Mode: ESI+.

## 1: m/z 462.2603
112.1121 (25, C7H14N+), 120.0809 (100), 121.0842 (4), 144.0810 (2), 146.0965 (6, C10H12N+), 156.1021 (9, C8H14NO2+), 190.0864 (21, C11H12NO2+), 218.0814 (3), 231.1860 (2), 259.1808 (46, C16H23N2O+), 260.1844 (4), 271.2019 (5, C14H27N2O3+ (C10H9NO3 lost)), 275.1760 (3), 287.1758 (6, C17H23N2O2+ (C7H13NO4 lost)), 303.1706 (79, C17H23N2O3+ (C7H13NO3 lost)), 304.1740 (10), 331.1652 (5, C18H23N2O4+ (C6H13NO2 lost))
Likely formula C24H35N3O6 ([M+H]+, ion C24H36N3O6+). Likely class: Carboxylic acids and derivatives. Estimated probability 0.87. tR 298 s.

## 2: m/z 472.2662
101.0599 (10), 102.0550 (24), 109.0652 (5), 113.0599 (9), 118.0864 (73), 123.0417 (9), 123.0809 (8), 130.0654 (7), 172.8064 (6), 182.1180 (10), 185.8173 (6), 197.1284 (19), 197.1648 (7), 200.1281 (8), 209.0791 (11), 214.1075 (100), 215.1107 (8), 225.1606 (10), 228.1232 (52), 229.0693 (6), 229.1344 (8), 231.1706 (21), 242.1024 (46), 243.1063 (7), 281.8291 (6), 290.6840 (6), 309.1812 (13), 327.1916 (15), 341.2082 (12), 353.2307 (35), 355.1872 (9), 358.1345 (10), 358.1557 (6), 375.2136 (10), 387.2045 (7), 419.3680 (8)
By mass alone: 130.0654 C9H8N+, 123.0809 C8H11O+, 118.0864 C5H12NO2+, 113.0599 C6H9O2+, 109.0652 C7H9O+, 102.0550 C4H8NO2+, 101.0599 C5H9O2+. Candidate ion formulas, none certain: C22H38N3O8+, score 0.11. tR 296 s.

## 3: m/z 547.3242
112.0870 (4, C5H10N3+), 115.0867 (5, C5H11N2O+), 120.0809 (4), 140.0819 (2), 158.0926 (4, C6H12N3O2+), 166.0864 (4, C9H12NO2+), 175.1192 (2), 198.1491 (15, C11H20NO2+), 226.1440 (4, C12H20NO3+), 305.1610 (6, C15H21N4O3+), 354.2502 (2), 365.2188 (2), 382.2454 (9, C18H32N5O4+ (C9H11NO2 lost)), 400.2560 (65, C18H34N5O5+ (C9H9NO lost)), 401.2592 (9), 488.2770 (3, C26H38N3O6+ (CH5N3 lost)), 547.3244 (100, C27H43N6O6+ precursor)
Likely formula C27H42N6O6 ([M+H]+, ion C27H43N6O6+). Estimated probability 0.80. tR 298 s.

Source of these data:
Instrument: Q Exactive
Run details: extract: methanol-water (1:1); run type: medium control; method: C18 reverse phase, positive mode, Q Exactive
Data set: Populus trees 153 microbial isolates
